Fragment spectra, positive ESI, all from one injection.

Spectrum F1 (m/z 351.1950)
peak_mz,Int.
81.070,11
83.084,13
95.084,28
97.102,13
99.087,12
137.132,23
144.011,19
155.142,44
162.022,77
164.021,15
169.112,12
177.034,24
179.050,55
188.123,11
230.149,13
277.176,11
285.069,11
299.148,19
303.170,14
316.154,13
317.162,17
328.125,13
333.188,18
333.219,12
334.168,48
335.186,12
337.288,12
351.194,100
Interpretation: Precursor loses NH3 to 334.168. Fragments with one fitting formula: 97.102 C7H13+, 81.070 C6H9+. Retention 3.2 min.

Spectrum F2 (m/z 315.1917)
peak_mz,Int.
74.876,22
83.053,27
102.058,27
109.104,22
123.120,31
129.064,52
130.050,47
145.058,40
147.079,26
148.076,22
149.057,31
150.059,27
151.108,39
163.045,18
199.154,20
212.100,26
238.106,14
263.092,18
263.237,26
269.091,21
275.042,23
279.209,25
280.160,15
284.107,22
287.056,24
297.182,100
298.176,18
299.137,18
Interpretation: Best ion formula, uncertain: C15H27N2O5+. Much of the strong signal is not assigned to this ion. Retention 3.2 min.

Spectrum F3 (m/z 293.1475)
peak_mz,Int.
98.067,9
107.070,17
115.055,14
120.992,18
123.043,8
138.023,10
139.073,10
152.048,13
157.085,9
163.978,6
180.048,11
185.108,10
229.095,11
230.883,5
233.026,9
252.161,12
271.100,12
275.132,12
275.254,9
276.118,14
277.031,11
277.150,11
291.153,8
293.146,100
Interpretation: Composition C13H22N2NaO4+; not identified further. This ion alone may not settle the call. Retention 3.3 min.

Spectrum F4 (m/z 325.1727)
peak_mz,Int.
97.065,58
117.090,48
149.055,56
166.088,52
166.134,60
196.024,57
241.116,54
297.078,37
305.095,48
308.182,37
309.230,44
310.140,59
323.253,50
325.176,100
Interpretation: Composition C14H26N2NaO5+; not identified further. This ion alone may not settle the call. Retention 3.3 min.

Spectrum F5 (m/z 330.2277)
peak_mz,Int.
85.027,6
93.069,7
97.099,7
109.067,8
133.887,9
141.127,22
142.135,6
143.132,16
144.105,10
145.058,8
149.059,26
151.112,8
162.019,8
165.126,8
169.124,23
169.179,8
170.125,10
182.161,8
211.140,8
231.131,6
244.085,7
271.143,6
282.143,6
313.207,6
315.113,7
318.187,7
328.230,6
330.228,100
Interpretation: Best ion formula, uncertain: C17H32NO5+. Retention 3.5 min.

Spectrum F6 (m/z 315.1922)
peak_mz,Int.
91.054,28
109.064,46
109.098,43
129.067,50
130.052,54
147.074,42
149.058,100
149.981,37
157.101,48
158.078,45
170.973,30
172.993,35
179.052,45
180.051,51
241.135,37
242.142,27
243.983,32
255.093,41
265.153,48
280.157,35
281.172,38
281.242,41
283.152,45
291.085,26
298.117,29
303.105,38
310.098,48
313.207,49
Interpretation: Precursor loses H2O + NH3 to 280.157. Fragments with one fitting formula: 91.054 C7H7+. Often a marker: 91.054 (benzyl or tropylium); isomers are possible. Retention 3.5 min.

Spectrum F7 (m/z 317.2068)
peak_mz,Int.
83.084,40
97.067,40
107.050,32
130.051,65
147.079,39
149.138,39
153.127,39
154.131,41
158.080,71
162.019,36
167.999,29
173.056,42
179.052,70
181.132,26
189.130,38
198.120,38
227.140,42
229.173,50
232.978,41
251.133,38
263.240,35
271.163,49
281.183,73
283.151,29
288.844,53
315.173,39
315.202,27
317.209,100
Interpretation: Best ion formula, uncertain: C15H29N2O5+. This scan alone may not settle the call. Retention 3.6 min.

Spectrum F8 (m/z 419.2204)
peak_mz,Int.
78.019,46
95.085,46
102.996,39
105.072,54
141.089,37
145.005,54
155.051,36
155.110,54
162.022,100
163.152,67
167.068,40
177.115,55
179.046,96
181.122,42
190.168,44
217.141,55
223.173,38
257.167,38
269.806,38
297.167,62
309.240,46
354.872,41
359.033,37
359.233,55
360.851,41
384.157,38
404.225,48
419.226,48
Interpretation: Precursor loses C6H10O5 to 257.167. Fragments with one fitting formula: 95.085 C7H11+. Retention 3.7 min.

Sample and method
Organism or sample type: Homo sapiens
Instrument: maXis
Method: C18 positive ESI, maXis Q-TOF
Treatment: personal products before study
Time: week 0.5
Material: skin swab, Armpit
Clinical group: healthy
Project: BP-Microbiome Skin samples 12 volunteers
